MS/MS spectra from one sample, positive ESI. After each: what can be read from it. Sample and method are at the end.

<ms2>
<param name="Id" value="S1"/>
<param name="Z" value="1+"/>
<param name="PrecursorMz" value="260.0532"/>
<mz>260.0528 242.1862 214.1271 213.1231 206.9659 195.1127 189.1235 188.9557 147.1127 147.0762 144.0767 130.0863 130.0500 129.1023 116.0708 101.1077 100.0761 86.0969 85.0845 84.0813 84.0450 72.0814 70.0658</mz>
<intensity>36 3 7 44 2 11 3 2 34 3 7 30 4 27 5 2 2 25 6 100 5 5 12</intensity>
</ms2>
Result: Best ion formula, uncertain: C6H15NO8P+. The call may need more than this one scan. Estimated probability 0.59. tR 17 s.
Annotated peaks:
- m/z 70.0658 C4H8N+ loss of C2H7O8P
- m/z 72.0814 C4H10N+ loss of C2H5O8P
- m/z 84.0450 C4H6NO+ loss of C2H9O7P
- m/z 84.0813 C5H10N+ loss of CH5O8P
- m/z 86.0969 C5H12N+ loss of CH3O8P
- m/z 116.0708 C5H10NO2+ loss of CH5O6P
- m/z 130.0500 C5H8NO3+ loss of CH7O5P
- m/z 130.0863 C6H12NO2+ loss of H3O6P
- m/z 260.0528 C6H15NO8P+ (precursor)
Chance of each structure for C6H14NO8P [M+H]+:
- glycero-3-phosphoserine, NC(COP(=O)(O)OCC(O)CO)C(=O)O (39%)
- something else (61%)

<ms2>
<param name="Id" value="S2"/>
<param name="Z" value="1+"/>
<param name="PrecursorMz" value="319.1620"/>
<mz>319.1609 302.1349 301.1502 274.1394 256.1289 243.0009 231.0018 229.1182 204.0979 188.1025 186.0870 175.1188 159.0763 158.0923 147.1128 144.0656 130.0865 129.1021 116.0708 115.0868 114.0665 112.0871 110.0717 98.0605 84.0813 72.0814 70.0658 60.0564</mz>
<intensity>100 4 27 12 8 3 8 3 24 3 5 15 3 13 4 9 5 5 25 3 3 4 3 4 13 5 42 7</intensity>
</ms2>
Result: Likely formula C12H22N4O6 ([M+H]+, ion C12H23N4O6+). Likely class: Carboxylic acids and derivatives. Estimated probability 0.85. tR 16 s.
Annotated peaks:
- m/z 70.0658 C4H8N+
- m/z 72.0814 C4H10N+
- m/z 84.0813 C5H10N+
- m/z 98.0605 C5H8NO+
- m/z 110.0717 C5H8N3+
- m/z 112.0871 C5H10N3+
- m/z 114.0665 C4H8N3O+
- m/z 115.0868 C5H11N2O+
- m/z 116.0708 C5H10NO2+
- m/z 129.1021 C6H13N2O+ loss of C6H10N2O5
- m/z 130.0865 C6H12NO2+ loss of C6H11N3O4
- m/z 144.0656 C6H10NO3+ loss of C6H13N3O3
- m/z 147.1128 C6H15N2O2+ loss of C6H8N2O4
- m/z 158.0923 C6H12N3O2+ loss of C6H11NO4
- m/z 159.0763 C6H11N2O3+ loss of C6H12N2O3
- m/z 175.1188 C6H15N4O2+ loss of C6H8O4
- m/z 186.0870 C7H12N3O3+ loss of C5H11NO3
- m/z 188.1025 C7H14N3O3+ loss of C5H9NO3
- m/z 204.0979 C7H14N3O4+ loss of C5H9NO2
- m/z 229.1182 C10H17N2O4+ loss of C2H6N2O2
- m/z 256.1289 C11H18N3O4+ loss of CH5NO2
- m/z 274.1394 C11H20N3O5+ loss of CH3NO
- m/z 301.1502 C12H21N4O5+ loss of H2O
- m/z 302.1349 C12H20N3O6+ loss of NH3
- m/z 319.1609 C12H23N4O6+ (precursor)
Chance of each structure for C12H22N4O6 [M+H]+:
- Imidazolone A, NC(CCCN=C1NC(=O)C(CC(O)C(O)CO)N1)C(=O)O (32%)
- NC1=NC(CC(O)C(O)CO)C(=O)N1CCCC(N)C(=O)O (9%)
- N=C1NC(=O)C(CC(O)C(O)CO)N1CCCC(N)C(=O)O (7%)
- CC1(O)NC(=NCCCC(N)C(=O)O)NC(C)(C(=O)O)C1O (4%)
- something else (48%)

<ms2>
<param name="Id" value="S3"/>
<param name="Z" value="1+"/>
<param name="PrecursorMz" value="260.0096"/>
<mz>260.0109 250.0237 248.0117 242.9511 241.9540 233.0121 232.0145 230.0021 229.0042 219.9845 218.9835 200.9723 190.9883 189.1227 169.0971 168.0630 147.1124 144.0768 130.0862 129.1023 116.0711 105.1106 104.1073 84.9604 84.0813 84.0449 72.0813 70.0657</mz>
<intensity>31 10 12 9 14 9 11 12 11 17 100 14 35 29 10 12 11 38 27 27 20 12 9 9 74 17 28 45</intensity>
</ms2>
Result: Likely iron adduct ion: FeC10H13O3Na+. Estimated probability 0.70. tR 15 s.

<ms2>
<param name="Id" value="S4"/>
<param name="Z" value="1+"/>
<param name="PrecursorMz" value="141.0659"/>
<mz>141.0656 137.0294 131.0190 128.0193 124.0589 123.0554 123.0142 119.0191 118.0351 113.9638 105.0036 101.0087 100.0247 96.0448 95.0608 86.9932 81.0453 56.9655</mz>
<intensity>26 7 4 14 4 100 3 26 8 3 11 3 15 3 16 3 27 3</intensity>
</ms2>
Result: Likely formula C6H8N2O2 ([M+H]+, ion C6H9N2O2+). This scan alone may not settle the call. Estimated probability 0.91. tR 19 s.
Annotated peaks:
- m/z 81.0453 C4H5N2+ loss of C2H4O2
- m/z 95.0608 C5H7N2+ loss of CH2O2
- m/z 123.0554 C6H7N2O+ loss of H2O
- m/z 141.0656 C6H9N2O2+ (precursor)
Chance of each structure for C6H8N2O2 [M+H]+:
- imidazole propionate, O=C(O)CCc1c[nH]cn1 (44%)
- 2-(1,2-dihydropyrazin-2-yl)acetic acid, O=C(O)CC1C=NC=CN1 (5%)
- something else (51%)

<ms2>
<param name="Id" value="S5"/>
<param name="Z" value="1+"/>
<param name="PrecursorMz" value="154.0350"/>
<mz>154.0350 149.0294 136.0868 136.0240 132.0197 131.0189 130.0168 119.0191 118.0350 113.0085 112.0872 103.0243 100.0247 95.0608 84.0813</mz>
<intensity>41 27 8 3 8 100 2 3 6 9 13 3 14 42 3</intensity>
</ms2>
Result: No confident match or formula. tR 19 s.

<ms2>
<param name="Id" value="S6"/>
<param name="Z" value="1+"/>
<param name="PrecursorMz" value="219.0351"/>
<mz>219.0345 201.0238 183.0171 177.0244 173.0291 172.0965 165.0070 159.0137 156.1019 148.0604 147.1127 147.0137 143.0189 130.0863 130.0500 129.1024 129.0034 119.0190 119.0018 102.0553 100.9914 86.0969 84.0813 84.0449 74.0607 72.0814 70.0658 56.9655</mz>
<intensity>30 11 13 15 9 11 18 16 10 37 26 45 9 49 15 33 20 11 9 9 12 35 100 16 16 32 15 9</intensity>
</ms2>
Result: Losses from the precursor: C2H2O to 177.0244, C2H4O2 to 159.0137. tR 20 s.

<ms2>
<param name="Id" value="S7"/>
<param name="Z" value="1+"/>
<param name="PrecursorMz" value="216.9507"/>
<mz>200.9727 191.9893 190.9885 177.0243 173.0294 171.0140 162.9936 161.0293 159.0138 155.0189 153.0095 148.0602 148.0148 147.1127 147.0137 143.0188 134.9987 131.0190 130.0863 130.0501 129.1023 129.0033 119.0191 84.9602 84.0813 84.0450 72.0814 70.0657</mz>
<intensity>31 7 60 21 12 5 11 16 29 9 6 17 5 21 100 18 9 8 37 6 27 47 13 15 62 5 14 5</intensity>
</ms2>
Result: Likely inorganic or metal-containing ion. This scan alone may not settle the call. Estimated probability 0.76. tR 16 s.

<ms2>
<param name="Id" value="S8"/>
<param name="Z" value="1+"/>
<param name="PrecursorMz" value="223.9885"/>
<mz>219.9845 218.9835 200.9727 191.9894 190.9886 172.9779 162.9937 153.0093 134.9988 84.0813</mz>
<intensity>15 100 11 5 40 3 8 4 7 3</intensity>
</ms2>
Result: Likely metal adduct ion. Estimated probability 0.58. tR 14 s.

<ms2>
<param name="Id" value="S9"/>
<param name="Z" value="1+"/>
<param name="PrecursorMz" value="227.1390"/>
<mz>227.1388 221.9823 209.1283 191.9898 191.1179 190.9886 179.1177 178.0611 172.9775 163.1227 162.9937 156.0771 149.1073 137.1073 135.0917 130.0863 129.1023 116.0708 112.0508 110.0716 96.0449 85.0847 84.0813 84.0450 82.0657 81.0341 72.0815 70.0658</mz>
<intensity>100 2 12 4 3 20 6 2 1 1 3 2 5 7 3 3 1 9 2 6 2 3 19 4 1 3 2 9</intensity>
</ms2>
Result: Likely formula C11H18N2O3 ([M+H]+, ion C11H19N2O3+). This scan alone may not settle the call. Estimated probability 0.73. tR 18 s.
Annotated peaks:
- m/z 70.0658 C4H8N+ loss of C7H11NO3
- m/z 72.0815 C4H10N+ loss of C7H9NO3
- m/z 81.0341 C5H5O+ loss of C6H14N2O2
- m/z 82.0657 C5H8N+ loss of C6H11NO3
- m/z 84.0450 C4H6NO+ loss of C7H13NO2
- m/z 84.0813 C5H10N+ loss of C6H9NO3
- m/z 96.0449 C5H6NO+ loss of C6H13NO2
- m/z 116.0708 C5H10NO2+ loss of C6H9NO
- m/z 129.1023 C6H13N2O+ loss of C5H6O2
- m/z 130.0863 C6H12NO2+ loss of C5H7NO
- m/z 135.0917 C8H11N2+ loss of C3H8O3
- m/z 137.1073 C8H13N2+ loss of C3H6O3
- m/z 149.1073 C9H13N2+ loss of C2H6O3
- m/z 163.1227 C10H15N2+ loss of CH2O2 + H2O
- m/z 179.1177 C10H15N2O+ loss of CH4O2
- m/z 191.1179 C11H15N2O+ loss of 2 H2O
- m/z 209.1283 C11H17N2O2+ loss of H2O
- m/z 227.1388 C11H19N2O3+ (precursor)

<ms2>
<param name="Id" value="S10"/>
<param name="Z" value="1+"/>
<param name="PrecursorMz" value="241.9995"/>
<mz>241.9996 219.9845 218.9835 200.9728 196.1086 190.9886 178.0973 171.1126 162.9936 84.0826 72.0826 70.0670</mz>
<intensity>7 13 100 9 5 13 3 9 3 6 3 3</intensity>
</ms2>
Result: Likely inorganic or metal-containing ion. This scan alone may not settle the call. Estimated probability 0.78. tR 15 s.

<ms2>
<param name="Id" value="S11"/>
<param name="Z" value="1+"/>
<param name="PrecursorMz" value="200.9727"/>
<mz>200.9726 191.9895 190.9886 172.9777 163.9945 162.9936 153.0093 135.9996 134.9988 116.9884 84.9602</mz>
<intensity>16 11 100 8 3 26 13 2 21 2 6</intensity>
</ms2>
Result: Likely magnesium adduct ion: MgC8H3NO2S+. Estimated probability 0.62. tR 14 s.

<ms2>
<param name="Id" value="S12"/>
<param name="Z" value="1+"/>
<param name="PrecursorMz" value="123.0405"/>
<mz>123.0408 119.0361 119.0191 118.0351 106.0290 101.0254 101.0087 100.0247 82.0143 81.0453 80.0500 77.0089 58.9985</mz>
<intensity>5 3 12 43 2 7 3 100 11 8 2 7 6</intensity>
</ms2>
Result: Likely magnesium adduct ion: MgC4H7N2O+. Estimated probability 0.89. tR 15 s.

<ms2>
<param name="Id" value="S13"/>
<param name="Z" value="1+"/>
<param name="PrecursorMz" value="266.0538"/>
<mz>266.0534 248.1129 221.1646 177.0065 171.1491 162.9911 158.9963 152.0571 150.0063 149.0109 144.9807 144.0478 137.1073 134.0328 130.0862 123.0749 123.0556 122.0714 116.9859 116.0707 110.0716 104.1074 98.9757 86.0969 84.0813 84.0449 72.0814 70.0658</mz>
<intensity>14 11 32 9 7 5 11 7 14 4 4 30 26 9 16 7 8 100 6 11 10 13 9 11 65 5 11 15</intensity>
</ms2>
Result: Tentatively Deoxycytidine, N=c1ccn(C2CC(O)C(CO)O2)c(O)n1 (C9H13N3O4, [M+K]+). Estimated probability 0.58. tR 19 s.
Annotated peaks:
- m/z 70.0658 C4H8N+ loss of C5H5KN2O4
- m/z 72.0814 C4H10N+ loss of C5H3KN2O4
- m/z 84.0449 C4H6NO+ loss of C5H7KN2O3
- m/z 84.0813 C5H10N+ loss of C4H3KN2O4
- m/z 86.0969 C5H12N+ loss of C4HKN2O4
- m/z 110.0716 C5H8N3+ loss of C4H5KO4
- m/z 116.0707 C5H10NO2+ loss of C4H3KN2O2
- m/z 116.9859 C4H2KN2+ loss of C5H11NO4
- m/z 122.0714 C6H8N3+ loss of C3H5KO4
- m/z 123.0556 C6H7N2O+ loss of C3H6KNO3
- m/z 130.0862 C6H12NO2+ loss of C3HKN2O2
- m/z 137.1073 C8H13N2+ loss of CKNO4
- m/z 149.0109 C5H6KN2O+ loss of C4H7NO3
- m/z 150.0063 C4H5KN3O+ loss of C5H8O3
- m/z 158.9963 C6H4KN2O+ loss of C3H9NO3
- m/z 162.9911 C5H4KN2O2+ loss of C4H9NO2
- m/z 177.0065 C6H6KN2O2+ loss of C3H7NO2
- m/z 266.0534 C9H13KN3O4+ (precursor)
Chance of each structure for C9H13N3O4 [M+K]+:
- Deoxycytidine, N=c1ccn(C2CC(O)C(CO)O2)c(O)n1 (58%)
- something else (42%)

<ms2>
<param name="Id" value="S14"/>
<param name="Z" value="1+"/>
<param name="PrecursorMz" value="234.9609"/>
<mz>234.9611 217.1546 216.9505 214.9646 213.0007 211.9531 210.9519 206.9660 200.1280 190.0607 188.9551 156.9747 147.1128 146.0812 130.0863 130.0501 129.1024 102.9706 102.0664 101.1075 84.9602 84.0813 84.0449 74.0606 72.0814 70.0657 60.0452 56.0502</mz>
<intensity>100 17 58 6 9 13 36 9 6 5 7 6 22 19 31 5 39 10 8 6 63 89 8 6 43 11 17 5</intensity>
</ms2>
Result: Likely inorganic or metal-containing ion. This scan alone may not settle the call. Estimated probability 0.78. tR 14 s.

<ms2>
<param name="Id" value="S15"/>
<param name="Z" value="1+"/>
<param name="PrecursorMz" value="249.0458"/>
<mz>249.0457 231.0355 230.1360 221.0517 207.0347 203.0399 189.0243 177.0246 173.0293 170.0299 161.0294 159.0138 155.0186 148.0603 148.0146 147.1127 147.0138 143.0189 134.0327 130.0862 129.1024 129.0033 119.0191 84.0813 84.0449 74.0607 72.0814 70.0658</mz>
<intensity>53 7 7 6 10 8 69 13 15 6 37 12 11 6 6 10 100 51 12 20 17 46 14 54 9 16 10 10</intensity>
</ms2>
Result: Losses from the precursor: C2H4O2 to 189.0243. tR 19 s.

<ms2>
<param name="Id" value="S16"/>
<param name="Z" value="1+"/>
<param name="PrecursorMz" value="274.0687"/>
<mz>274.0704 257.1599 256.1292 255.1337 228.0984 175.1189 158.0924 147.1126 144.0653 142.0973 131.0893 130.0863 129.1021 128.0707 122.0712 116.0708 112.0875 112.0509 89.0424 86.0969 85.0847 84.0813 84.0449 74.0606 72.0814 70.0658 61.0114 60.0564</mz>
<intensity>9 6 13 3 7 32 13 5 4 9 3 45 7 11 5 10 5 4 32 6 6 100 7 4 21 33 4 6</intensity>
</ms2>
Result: Best ion formula, uncertain: C9H17KNO6+. This ion alone may not settle the call. Estimated probability 0.60. tR 18 s.
Annotated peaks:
- m/z 70.0658 C4H8N+
- m/z 72.0814 C4H10N+
- m/z 84.0449 C4H6NO+ loss of C5H11KO5
- m/z 84.0813 C5H10N+ loss of C4H7KO6
- m/z 86.0969 C5H12N+ loss of C4H5KO6
- m/z 116.0708 C5H10NO2+ loss of C4H7KO4
- m/z 128.0707 C6H10NO2+ loss of C3H7KO4
- m/z 130.0863 C6H12NO2+ loss of C3H5KO4
- m/z 274.0704 C9H17KNO6+ (precursor)

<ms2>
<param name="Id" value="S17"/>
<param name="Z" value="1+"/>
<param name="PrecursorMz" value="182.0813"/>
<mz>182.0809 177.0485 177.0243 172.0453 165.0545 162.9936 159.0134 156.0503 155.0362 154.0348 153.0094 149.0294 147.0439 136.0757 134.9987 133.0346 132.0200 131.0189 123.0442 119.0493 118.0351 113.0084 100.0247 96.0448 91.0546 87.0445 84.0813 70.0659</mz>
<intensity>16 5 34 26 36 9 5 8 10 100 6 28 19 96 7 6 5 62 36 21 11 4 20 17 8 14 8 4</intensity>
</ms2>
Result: [M+H]+ of C9H11NO3, probably Tyrosine, NC(Cc1ccc(O)cc1)C(=O)O. Much of the strong signal is not assigned to this ion. tR 19 s.

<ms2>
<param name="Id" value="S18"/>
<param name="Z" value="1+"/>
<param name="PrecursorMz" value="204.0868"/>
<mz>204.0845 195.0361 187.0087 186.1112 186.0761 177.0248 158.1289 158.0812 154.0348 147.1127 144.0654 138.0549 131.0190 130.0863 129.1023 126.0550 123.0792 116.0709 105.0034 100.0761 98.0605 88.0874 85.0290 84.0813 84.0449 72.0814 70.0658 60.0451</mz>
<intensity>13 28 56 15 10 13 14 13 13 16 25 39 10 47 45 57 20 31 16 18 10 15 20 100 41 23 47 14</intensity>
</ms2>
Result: Likely formula C8H13NO5 ([M+H]+, ion C8H14NO5+). Estimated probability 0.88. tR 20 s.
Annotated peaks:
- m/z 60.0451 C2H6NO+ loss of C6H8O4
- m/z 70.0658 C4H8N+ loss of C4H6O5
- m/z 72.0814 C4H10N+ loss of C4H4O5
- m/z 84.0449 C4H6NO+ loss of C4H8O4
- m/z 84.0813 C5H10N+ loss of C3H4O5
- m/z 85.0290 C4H5O2+ loss of C4H9NO3
- m/z 98.0605 C5H8NO+ loss of C3H6O4
- m/z 100.0761 C5H10NO+ loss of C3H4O4
- m/z 116.0709 C5H10NO2+ loss of C3H4O3
- m/z 126.0550 C6H8NO2+ loss of C2H6O3
- m/z 130.0863 C6H12NO2+ loss of C2H2O3
- m/z 138.0549 C7H8NO2+ loss of CH6O3
- m/z 144.0654 C6H10NO3+ loss of C2H4O2
- m/z 158.0812 C7H12NO3+ loss of CH2O2
- m/z 186.0761 C8H12NO4+ loss of H2O
Chance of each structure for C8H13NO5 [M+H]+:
- N2-Acetyl-aminoadipate, CC(=O)NC(CCCC(=O)O)C(=O)O (10%)
- something else (90%)

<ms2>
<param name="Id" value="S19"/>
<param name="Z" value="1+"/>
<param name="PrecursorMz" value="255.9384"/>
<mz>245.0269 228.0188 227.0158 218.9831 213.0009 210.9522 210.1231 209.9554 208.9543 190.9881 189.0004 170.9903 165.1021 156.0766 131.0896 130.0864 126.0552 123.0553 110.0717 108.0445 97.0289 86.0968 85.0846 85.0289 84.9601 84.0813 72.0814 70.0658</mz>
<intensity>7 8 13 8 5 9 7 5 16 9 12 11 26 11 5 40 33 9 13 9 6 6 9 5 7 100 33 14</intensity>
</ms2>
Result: Not annotated. tR 15 s.

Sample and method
Organism or sample type: Rattus norvegicus
Acquired on: Q Exactive
Strain: Sprague Dawley
Treatment: prebiotic diet (GOS and polydextrose)
Method: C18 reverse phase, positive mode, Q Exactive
Latitude and longitude as deposited: 42.06 N, 87.67 W
Extract: methanol-water methanol-water (1:1)
Time: time point 1
Material: feces
Dataset: ONR Primary - Stool and Plasma
